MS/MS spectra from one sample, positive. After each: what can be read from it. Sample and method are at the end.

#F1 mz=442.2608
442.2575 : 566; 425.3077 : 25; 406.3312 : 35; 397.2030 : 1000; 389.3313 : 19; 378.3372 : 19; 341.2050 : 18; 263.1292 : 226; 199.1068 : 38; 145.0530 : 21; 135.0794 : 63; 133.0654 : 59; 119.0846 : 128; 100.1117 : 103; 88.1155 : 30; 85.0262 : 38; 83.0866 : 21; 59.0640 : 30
Precursor loses C2H7N to 397.2030. Fragments with one fitting formula: 119.0846 C9H11+, 100.1117 C6H14N+. tR 1.2 min.

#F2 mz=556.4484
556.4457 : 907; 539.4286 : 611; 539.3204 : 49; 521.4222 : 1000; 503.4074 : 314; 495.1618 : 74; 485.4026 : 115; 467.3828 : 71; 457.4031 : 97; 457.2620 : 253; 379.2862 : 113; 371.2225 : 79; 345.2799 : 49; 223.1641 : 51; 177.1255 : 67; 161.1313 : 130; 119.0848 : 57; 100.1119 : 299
Fragments with one fitting formula: 119.0848 C9H11+, 100.1119 C6H14N+. tR 1.3 min.

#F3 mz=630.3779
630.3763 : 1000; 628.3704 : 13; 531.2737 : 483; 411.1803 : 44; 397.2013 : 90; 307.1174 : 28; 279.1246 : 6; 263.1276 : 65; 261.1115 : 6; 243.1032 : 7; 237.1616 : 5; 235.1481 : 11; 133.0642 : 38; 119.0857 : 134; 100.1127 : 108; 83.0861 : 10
Ranked ion formulas (unconfirmed): C39H52NO6+ (score 0.16, explains 94%); C32H57NO9P+ (score 0.14, explains 96%). Fragments with one fitting formula: 119.0857 C9H11+, 100.1127 C6H14N+. tR 2.0 min.

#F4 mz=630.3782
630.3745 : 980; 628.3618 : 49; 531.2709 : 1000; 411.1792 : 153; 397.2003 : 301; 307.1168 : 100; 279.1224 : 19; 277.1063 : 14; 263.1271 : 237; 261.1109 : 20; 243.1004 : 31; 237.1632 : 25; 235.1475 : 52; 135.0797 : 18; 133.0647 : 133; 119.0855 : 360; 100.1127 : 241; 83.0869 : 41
Ranked ion formulas (unconfirmed): C39H52NO6+ (score 0.14, explains 95%); C32H57NO9P+ (score 0.08, explains 95%). Fragments with one fitting formula: 119.0855 C9H11+, 100.1127 C6H14N+. tR 2.1 min.

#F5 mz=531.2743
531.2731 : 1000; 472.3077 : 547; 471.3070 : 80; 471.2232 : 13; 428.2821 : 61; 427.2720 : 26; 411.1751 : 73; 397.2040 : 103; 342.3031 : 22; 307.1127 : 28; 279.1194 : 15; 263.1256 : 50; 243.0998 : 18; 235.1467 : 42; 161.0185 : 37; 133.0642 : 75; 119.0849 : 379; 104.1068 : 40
Fragments with one fitting formula: 119.0849 C9H11+, 104.1068 C5H14NO+. tR 2.4 min.

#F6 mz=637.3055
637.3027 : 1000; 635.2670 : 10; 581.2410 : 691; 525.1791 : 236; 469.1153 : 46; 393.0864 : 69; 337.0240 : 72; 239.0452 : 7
Tentative composition C33H51O8P2+. Another ion of the same compound would help confirm this. Confidence 0.76. tR 2.5 min.
Peak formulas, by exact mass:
  393.0864: C15H23O8P2+
  469.1153: C21H27O8P2+
  525.1791: C25H35O8P2+
  581.2410: C29H43O8P2+ loss of C4H8
  637.3027: precursor

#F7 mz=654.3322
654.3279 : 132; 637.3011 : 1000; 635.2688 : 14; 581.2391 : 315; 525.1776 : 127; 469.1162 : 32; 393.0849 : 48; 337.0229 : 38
[M+NH4]+ of C33H50O8P2; best candidate, uncertain: CC(C)(C)c1ccc(OP2(=O)OCC3(CO2)COP(=O)(Oc2ccc(C(C)(C)C)cc2C(C)(C)C)OC3)c(C(C)(C)C)c1. Confidence 0.63. tR 2.5 min.
Chance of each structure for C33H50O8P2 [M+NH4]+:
  63% CC(C)(C)c1ccc(OP2(=O)OCC3(CO2)COP(=O)(Oc2ccc(C(C)(C)C)cc2C(C)(C)C)OC3)c(C(C)(C)C)c1
  37% not listed
Peak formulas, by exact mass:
  393.0849: C15H23O8P2+
  525.1776: C25H35O8P2+
  581.2391: C29H43O8P2+ loss of C4H11N
  637.3011: C33H51O8P2+ loss of NH3
  654.3279: precursor

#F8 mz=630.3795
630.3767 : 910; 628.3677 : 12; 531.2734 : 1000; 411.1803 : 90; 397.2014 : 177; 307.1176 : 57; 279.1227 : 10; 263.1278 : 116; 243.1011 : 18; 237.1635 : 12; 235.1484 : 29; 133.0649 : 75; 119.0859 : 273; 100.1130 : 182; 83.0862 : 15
Ranked ion formulas (unconfirmed): C39H52NO6+ (score 0.31, explains 97%). Fragments with one fitting formula: 119.0859 C9H11+, 100.1130 C6H14N+. tR 2.6 min.

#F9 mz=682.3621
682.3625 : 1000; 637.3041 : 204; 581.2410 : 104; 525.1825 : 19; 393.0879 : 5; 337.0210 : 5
Ranked ion formulas (unconfirmed): C31H56NO15+ (score 0.29, explains 100%). Precursor loses C2H7N to 637.3041. tR 2.7 min.

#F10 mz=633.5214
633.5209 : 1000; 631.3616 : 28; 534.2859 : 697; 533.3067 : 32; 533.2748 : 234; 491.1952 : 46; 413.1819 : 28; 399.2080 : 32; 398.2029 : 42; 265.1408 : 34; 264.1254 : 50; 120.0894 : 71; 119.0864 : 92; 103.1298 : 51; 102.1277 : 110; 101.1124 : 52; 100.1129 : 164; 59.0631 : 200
Fragments with one fitting formula: 119.0864 C9H11+, 102.1277 C6H16N+, 100.1129 C6H14N+. tR 2.8 min.

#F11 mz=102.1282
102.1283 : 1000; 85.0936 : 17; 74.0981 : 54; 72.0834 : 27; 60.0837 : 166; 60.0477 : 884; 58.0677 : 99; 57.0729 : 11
Tentative composition C6H16N+. tR 3.1 min.

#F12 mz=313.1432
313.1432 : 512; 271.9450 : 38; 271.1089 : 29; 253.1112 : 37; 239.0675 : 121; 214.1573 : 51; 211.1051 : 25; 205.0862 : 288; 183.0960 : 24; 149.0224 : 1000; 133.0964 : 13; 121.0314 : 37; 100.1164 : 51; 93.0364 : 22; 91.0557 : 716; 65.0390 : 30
Likely Benzyl butyl phthalate, CCCCOC(=O)c1ccccc1C(=O)OCc1ccccc1 or a close isomer (C19H20O4, [M+H]+). Likely class: Benzene and substituted derivatives. A better scan would help confirm this. Confidence 0.80. tR 3.1 min.
Chance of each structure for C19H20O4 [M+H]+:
  80% Benzyl butyl phthalate, CCCCOC(=O)c1ccccc1C(=O)OCc1ccccc1
  20% not listed
Peak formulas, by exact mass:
  149.0224: C8H5O3+
  205.0862: C12H13O3+
  313.1432: precursor

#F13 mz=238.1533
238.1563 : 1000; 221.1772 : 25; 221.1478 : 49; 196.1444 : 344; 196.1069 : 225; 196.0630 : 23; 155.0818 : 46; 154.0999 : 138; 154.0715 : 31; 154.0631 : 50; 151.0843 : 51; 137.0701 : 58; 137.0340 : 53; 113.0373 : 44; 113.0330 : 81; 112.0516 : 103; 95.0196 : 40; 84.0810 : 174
Precursor loses C3H6 to 196.1069. Fragments with one fitting formula: 84.0810 C5H10N+. tR 3.2 min.

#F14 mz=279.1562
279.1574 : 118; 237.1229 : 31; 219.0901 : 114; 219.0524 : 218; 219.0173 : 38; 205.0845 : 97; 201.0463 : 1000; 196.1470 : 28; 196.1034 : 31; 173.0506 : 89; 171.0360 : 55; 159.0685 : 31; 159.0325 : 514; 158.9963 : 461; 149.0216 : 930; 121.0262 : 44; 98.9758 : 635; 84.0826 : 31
Reads as calcium adduct ion (CaC10H27N2O4+). Confidence 0.73. tR 3.2 min.

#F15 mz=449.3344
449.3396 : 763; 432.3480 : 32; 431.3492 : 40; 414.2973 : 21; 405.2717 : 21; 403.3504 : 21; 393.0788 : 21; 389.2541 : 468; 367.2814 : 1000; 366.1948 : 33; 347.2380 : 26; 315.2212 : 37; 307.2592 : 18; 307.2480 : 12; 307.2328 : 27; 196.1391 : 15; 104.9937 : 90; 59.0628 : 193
Tentative composition C26H45N2O4+. Another ion of the same compound would help confirm this. Confidence 0.52. tR 3.2 min.
Peak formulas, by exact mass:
  367.2814: C22H39O4+ loss of C4H6N2
  389.2541: C23H35NO4+•
  449.3396: precursor

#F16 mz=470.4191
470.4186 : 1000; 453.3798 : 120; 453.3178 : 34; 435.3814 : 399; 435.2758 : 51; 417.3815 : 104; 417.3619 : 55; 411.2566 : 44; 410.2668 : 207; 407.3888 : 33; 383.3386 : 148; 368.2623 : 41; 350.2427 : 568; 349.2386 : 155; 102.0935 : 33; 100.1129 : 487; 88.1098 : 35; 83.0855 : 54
Tentative composition C28H56NO4+. Confidence 0.65. tR 3.3 min.
Peak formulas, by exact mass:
  83.0855: C6H11+
  100.1129: C6H14N+
  407.3888: C27H51O2+ loss of CH5NO2
  435.3814: C28H51O3+ loss of H2O + NH3
  470.4186: precursor

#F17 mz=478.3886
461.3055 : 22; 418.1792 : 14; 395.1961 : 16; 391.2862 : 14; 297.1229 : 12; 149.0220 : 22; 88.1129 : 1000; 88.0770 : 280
Ion formula C29H52NO4+; adduct and structure open. A better scan would help confirm this. Confidence 0.96. tR 3.3 min.
Peak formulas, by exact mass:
  88.1129: C5H14N+

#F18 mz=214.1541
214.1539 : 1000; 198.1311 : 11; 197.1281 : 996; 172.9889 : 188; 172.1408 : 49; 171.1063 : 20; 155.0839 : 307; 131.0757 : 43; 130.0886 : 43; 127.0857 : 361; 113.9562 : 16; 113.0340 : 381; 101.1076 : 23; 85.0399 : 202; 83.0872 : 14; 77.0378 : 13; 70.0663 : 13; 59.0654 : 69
Tentative composition C10H20N3O2+. Confidence 0.74. tR 3.5 min.
Peak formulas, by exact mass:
  85.0399: C3H5N2O+
  113.0340: C4H5N2O2+
  127.0857: C6H11N2O+ loss of C4H9NO
  197.1281: C10H17N2O2+ loss of NH3
  214.1539: precursor

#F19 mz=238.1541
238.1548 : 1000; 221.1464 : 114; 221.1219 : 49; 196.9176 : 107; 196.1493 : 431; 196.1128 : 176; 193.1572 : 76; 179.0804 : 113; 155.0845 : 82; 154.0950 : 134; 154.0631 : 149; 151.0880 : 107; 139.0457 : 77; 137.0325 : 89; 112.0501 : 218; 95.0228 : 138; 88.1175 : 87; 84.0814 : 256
Tentative composition C12H20N3O2+. A better scan would help confirm this. tR 3.5 min.

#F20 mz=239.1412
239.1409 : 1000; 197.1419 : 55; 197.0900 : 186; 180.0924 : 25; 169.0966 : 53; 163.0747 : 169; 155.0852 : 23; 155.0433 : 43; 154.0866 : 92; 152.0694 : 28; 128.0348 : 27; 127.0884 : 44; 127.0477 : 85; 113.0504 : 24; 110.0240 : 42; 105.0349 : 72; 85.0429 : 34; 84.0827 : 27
Fragments with one fitting formula: 155.0852 C12H11+, 154.0866 C8H12NO2+, 128.0348 C5H6NO3+, 110.0240 C5H4NO2+. tR 3.5 min.

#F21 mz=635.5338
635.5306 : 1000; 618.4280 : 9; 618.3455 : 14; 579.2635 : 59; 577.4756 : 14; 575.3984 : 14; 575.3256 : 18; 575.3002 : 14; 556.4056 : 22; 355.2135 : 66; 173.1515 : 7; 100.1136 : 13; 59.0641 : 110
Tentative composition C38H71N2O5+. Another ion of the same compound would help confirm this. tR 3.6 min.

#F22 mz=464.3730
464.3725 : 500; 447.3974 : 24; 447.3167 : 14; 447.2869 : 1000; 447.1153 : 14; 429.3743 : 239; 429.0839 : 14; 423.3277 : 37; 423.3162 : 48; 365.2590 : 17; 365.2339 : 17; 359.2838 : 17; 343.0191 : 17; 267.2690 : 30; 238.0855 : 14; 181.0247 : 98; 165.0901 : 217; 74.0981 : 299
Tentative composition C28H50NO4+. A better scan would help confirm this. Some main peaks are unassigned, so the spectrum may be mixed. tR 3.6 min.

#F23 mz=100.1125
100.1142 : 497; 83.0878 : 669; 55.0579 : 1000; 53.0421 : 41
Ion formula C6H14N+; adduct and structure open. tR 3.6 min.

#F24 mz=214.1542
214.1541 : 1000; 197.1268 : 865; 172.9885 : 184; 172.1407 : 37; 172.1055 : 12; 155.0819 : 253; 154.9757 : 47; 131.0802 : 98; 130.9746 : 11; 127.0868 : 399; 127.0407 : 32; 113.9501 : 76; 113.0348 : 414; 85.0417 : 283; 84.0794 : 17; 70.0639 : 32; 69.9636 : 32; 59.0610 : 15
Tentative composition C10H20N3O2+. A better scan would help confirm this. tR 3.7 min.

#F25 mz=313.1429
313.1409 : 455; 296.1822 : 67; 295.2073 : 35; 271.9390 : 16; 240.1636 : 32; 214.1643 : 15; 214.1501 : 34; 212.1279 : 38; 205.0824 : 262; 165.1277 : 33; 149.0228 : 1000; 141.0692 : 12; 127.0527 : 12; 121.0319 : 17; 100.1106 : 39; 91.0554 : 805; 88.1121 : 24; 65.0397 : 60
Ion formula C19H21O4+; adduct and structure open. A better scan would help confirm this. tR 3.7 min.

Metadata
Sample origin: Homo sapiens
Method: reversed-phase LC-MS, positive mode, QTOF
Clinical group: scleroderma, high risk, normal pulmonary pressures
Treatment: peak exercise
Material: plasma
Study: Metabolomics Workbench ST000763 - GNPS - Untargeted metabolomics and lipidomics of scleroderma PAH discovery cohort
